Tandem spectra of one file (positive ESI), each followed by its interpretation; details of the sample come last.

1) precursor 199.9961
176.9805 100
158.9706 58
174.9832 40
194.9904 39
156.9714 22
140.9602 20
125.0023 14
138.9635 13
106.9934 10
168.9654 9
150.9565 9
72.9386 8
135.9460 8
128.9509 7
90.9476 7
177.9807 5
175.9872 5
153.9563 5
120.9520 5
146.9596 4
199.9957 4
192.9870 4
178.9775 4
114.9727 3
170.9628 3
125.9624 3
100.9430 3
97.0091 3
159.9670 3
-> Reads as inorganic or metal-containing ion. Retention 12.5 min.

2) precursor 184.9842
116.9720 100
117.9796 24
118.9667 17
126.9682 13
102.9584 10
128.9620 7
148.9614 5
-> Reads as inorganic or metal-containing ion. Retention 11.6 min.

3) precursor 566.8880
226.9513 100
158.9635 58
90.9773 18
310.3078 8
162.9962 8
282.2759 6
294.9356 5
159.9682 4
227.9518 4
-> Reads as inorganic or metal-containing ion. Retention 11.4 min.

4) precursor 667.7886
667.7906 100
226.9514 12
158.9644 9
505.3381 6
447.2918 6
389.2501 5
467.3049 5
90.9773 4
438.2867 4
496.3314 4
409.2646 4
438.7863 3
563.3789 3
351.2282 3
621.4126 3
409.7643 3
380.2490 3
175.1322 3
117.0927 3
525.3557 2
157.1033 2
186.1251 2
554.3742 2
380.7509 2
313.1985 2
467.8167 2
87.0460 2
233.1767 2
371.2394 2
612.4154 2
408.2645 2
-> Reads as inorganic or metal-containing ion. A better scan would help confirm this. Retention 11.3 min.

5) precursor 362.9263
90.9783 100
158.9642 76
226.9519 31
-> Reads as inorganic or metal-containing ion. Retention 12.2 min.

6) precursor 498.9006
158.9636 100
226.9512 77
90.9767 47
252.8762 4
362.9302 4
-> Probably not a sample metabolite as such: salt cluster ion, C7H3O10F6Na6+. Retention 12.3 min.

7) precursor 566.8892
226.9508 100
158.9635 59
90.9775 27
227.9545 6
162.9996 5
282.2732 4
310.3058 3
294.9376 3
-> Reads as inorganic or metal-containing ion. Retention 11.9 min.

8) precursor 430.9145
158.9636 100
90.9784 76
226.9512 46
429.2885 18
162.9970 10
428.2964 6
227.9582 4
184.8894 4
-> Probably not a sample metabolite as such: salt cluster ion, C6H6O12Na7+. Retention 11.9 min.

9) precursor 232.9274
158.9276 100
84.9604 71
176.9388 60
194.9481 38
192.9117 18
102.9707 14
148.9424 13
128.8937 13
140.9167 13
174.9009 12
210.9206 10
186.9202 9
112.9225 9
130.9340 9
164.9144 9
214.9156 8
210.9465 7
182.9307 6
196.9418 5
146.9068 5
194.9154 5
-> Reads as inorganic or metal-containing ion. Retention 12.3 min.

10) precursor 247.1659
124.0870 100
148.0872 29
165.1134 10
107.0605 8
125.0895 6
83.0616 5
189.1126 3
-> Best ion formula, uncertain: C12H19N6+. Retention 12.2 min.
Peak assignments: 107.0605: C6H7N2+ loss of C6H12N4; 124.0870: C6H10N3+ loss of C6H9N3; 148.0872: C8H10N3+ loss of C4H9N3; 165.1134: C8H13N4+ loss of C4H6N2

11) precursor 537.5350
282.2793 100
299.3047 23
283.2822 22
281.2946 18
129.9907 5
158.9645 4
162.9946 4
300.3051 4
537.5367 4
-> Tentatively N-[2-(hexadecanoylamino)ethyl]hexadecanamide, CCCCCCCCCCCCCCCC(=O)NCCNC(=O)CCCCCCCCCCCCCCC or a related isomer (C34H68N2O2, [M+H]+). Retention 11.4 min.
Structure candidates for C34H68N2O2 [M+H]+, most likely first: N-[2-(hexadecanoylamino)ethyl]hexadecanamide, CCCCCCCCCCCCCCCC(=O)NCCNC(=O)CCCCCCCCCCCCCCC (0.68); other (0.32)
Peak assignments: 281.2946: C18H37N2+; 282.2793: C18H36NO+; 299.3047: C18H39N2O+; 537.5367: C34H69N2O2+ (precursor)

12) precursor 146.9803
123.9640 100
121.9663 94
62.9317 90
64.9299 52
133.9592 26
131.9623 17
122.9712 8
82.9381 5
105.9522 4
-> Reads as inorganic or metal-containing ion. Retention 12.2 min.

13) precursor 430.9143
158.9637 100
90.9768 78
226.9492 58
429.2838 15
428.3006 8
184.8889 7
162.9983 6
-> Probably not a sample metabolite as such: salt cluster ion, C6H6O12Na7+. Retention 11.4 min.

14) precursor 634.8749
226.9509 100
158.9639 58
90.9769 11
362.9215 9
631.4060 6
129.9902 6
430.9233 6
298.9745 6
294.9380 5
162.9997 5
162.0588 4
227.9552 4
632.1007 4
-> Reads as inorganic or metal-containing ion. Retention 11.8 min.

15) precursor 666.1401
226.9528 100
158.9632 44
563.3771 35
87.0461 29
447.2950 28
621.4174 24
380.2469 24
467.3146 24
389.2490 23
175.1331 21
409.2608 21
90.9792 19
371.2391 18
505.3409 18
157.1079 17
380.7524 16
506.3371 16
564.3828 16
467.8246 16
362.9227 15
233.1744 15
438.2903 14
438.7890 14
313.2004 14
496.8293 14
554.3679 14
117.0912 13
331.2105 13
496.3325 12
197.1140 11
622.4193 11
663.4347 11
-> Fragments with one fitting formula: 157.1079 C6H13N4O+, 117.0912 C6H13O2+. Retention 11.3 min.

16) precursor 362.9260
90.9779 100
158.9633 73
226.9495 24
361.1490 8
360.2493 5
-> Reads as inorganic or metal-containing ion. Retention 11.6 min.

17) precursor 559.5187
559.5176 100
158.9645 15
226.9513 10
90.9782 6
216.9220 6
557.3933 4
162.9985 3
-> Reads as inorganic or metal-containing ion. Retention 11.8 min.

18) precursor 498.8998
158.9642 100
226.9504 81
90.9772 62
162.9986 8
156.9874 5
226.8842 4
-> Probably not a sample metabolite as such: salt cluster ion, C7H3O10F6Na6+. Retention 11.9 min.

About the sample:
Organism or sample type: Mus musculus
Acquired on: maXis
Study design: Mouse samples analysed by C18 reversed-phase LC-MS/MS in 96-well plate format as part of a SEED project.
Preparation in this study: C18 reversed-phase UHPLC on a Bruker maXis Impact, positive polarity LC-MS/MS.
Run details: method: C18 reversed-phase UHPLC, positive mode, maXis Impact
Dataset: SEED - select analysis files
